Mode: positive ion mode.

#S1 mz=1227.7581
168.065:5[C8H10NO3+] 204.086:8[C8H14NO5+] 366.139:100[C14H24NO10+] 367.146:9 368.144:6 520.507:19 528.189:8 690.248:10 862.613:8[C42H88NO16+] 1025.697:6
Annotation?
Ion C60H111N2O23+, likely [M+H]+ of C60H110N2O23; structure open. Class: Sphingolipids. Observed at 8.0 min.
Possible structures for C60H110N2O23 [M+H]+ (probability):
Gb4Cer d18:1/16:0, CCCCCCCCCCCCCC=CC(O)C(COC1OC(CO)C(OC2OC(CO)C(OC3OC(CO)C(O)C(OC4OC(CO)C(O)C(O)C4NC(C)=O)C3O)C(O)C2O)C(O)C1O)NC(=O)CCCCCCCCCCCCCCC: 10%
GA1 d18:1/16:0, CCCCCCCCCCCCCC=CC(O)C(COC1OC(CO)C(OC2OC(CO)C(OC3OC(CO)C(O)C(OC4OC(CO)C(O)C(O)C4O)C3NC(C)=O)C(O)C2O)C(O)C1O)NC(=O)CCCCCCCCCCCCCCC: 10%
GA1 d18:0/28:5, CCCCCCC=CCCCCCCCC(=O)NC(COC1OC(CO)C(OC2OC(CO)C(OC3OC(CO)C(O)C(OC4OC(CO)C(O)C(O)C4O)C3NC(C)=O)C(O)C2O)C(O)C1O)C(O)CCCCCCCCCCCCCCC: 6%
GA1 d20:0/14:1, CCCCC=CCCCCCCCC(=O)NC(COC1OC(CO)C(OC2OC(CO)C(OC3OC(CO)C(O)C(OC4OC(CO)C(O)C(O)C4O)C3NC(C)=O)C(O)C2O)C(O)C1O)C(O)CCCCCCCCCCCCCCCCC: 6%
GA1 d18:0/32:6, CCCCCCCCCC=CCCCCC(=O)NC(COC1OC(CO)C(OC2OC(CO)C(OC3OC(CO)C(O)C(OC4OC(CO)C(O)C(O)C4O)C3NC(C)=O)C(O)C2O)C(O)C1O)C(O)CCCCCCCCCCCCCCC: 5%
not listed: 63%

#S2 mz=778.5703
146.983:26 184.074:100 307.298:12[C21H39O+] 337.273:15[C21H37O3+] 385.278:15 387.287:24[C25H39O3+] 597.482:13 598.485:26[C38H64NO4+ loss of C7H17O3P] 721.475:34 722.489:14
Which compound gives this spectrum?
Ion formula probably C45H81NO7P+. Observed at 8.0 min.

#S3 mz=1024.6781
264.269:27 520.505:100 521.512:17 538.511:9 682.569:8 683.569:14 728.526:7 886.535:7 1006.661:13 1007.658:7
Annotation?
Ion C52H98NO18+, likely [M+H]+ of C52H97NO18; structure open. Some main peaks are unassigned, so the spectrum may be mixed. Observed at 8.1 min.

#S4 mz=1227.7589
168.065:6[C8H10NO3+] 204.088:9 366.138:100[C14H24NO10+] 367.143:21 520.503:14 521.514:4 538.519:5 682.550:4 844.620:4 1209.757:3
Identity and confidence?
[M+H]+ of C60H110N2O23; a weak lead is CCCCCCCCCCCCCC=CC(O)C(COC1OC(CO)C(OC2OC(CO)C(OC3OC(CO)C(O)C(O)C3NC(C)=O)C(OC3OC(CO)C(O)C(O)C3O)C2O)C(O)C1O)NC(=O)CCCCCCCCCCCCCCC or something close to it. Observed at 8.1 min.

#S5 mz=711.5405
98.061:7[C5H8NO+] 100.987:7 184.072:100 185.078:21 186.082:7 528.475:24[C35H62NO2+ loss of C5H14NO4P] 652.470:39[C37H67NO6P+ loss of C3H9N] 653.466:16[C36H66N2O6P+ loss of C4H10] 668.490:7 711.547:13[C40H76N2O6P+ (precursor)]
Which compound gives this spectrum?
Tentatively the lipid SM 35:4;O2 (C40H75N2O6P, [M+H]+). Observed at 8.5 min.

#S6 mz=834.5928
184.073:100 282.057:7 361.269:13 457.349:8 478.337:15 647.517:7[C40H72O4P+ loss of C8H13NO4] 775.524:9[C45H76O8P+ loss of C3H9N] 776.541:8 832.585:8 834.600:10[C48H85NO8P+ (precursor)]
Identity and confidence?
Ion C48H85NO8P+, likely [M+H]+ of C48H84NO8P; structure open. Class: Glycerophospholipids. A better scan would help confirm this. Observed at 8.6 min.

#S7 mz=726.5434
146.983:16 184.073:100 185.076:11 337.272:69[C21H37O3+] 339.289:62[C21H39O3+] 361.272:35[C23H37O3+] 362.271:11 392.295:18[C27H38NO+] 666.480:10[C38H69NO6P+ loss of C3H8O] 668.492:13
Best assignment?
Ion formula probably C41H77NO7P+. Class: Glycerophospholipids. Observed at 8.7 min.

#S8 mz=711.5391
184.072:100 185.077:8 254.110:7 284.271:7 507.373:10 528.475:23[C35H62NO2+ loss of C5H14NO4P] 529.465:8 534.527:8 568.588:7 652.470:36[C37H67NO6P+ loss of C3H9N]
Which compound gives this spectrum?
Tentatively the lipid SM 35:4;O2 (C40H75N2O6P, [M+H]+). A better scan would help confirm this. Observed at 8.8 min.

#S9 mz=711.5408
125.002:11 184.075:100 185.078:14 186.073:11 528.474:21[C35H62NO2+ loss of C5H14NO4P] 652.470:17[C37H67NO6P+ loss of C3H9N] 653.471:14 707.551:7 708.538:11 711.547:14[C40H76N2O6P+ (precursor)]
What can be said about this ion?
Likely the lipid SM 35:4;O2 (C40H75N2O6P, [M+H]+). Observed at 8.8 min.

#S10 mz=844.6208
178.124:8 183.122:13 184.074:100 185.077:22 285.996:9 530.459:8 662.649:8 787.559:8[C47H80O7P+ loss of C3H7N] 810.596:9 841.497:8
Best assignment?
Ion formula probably C50H87NO7P+. This ion alone may not settle the call. Observed at 8.8 min.

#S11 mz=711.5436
184.073:100 185.071:17 186.074:13 365.130:6 528.469:8 529.480:10 652.460:10 653.469:10[C36H66N2O6P+ loss of C4H10] 691.633:6 711.546:11
Identity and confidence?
Tentatively the lipid SM 35:4;O2 (C40H75N2O6P, [M+H]+). Observed at 8.9 min.

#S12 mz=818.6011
146.981:4 184.074:100 185.075:7 631.488:4 757.515:7 759.529:9[C45H76O7P+ loss of C3H9N] 761.545:11[C45H78O7P+ loss of C3H7N] 762.534:5[C44H77NO7P+ loss of C4H8] 816.583:9 818.596:17[C48H85NO7P+ (precursor)]
Best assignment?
Likely the lipid PC O-40:7 (C48H84NO7P, [M+H]+). Observed at 8.9 min.

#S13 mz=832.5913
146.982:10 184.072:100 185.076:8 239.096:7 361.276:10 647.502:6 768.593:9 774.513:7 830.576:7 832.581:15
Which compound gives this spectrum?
Ion C48H83NO8P+, likely [M+H]+ of C48H82NO8P; structure open. Class: Glycerophospholipids. A better scan would help confirm this. Observed at 8.9 min.

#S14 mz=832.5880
86.097:8[C5H12N+] 146.980:12 164.995:10[C4H6O5P+] 184.072:100 185.071:20 649.523:14 651.511:10 773.515:7[C45H74O8P+ loss of C3H9N] 830.553:8 832.584:13[C48H83NO8P+ (precursor)]
Annotation?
Tentatively the lipid PC 40:7 (C48H82NO8P, [M+H]+). Observed at 9.0 min.

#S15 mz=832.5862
119.088:7 184.075:100 185.075:10 211.244:7 355.075:13 361.271:14[C23H37O3+] 766.563:9 774.516:8 775.529:11[C45H76O8P+ loss of C3H7N] 830.544:7
What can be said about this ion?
Likely the lipid PC 40:7 (C48H82NO8P, [M+H]+). Observed at 9.1 min.

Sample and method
Species: Homo sapiens
Mass spectrometer: maXis
Sample: blank injection
Study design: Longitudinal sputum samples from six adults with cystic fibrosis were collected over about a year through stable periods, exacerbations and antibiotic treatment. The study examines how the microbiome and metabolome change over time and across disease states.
Sample metadata: material: sputum; clinical group: cystic fibrosis; extract: ethyl acetate and methanol; method: Bruker maXis Impact II, C18 reversed-phase LC-MS/MS
Project: Longitudinal CF Sputum Samples
Accession: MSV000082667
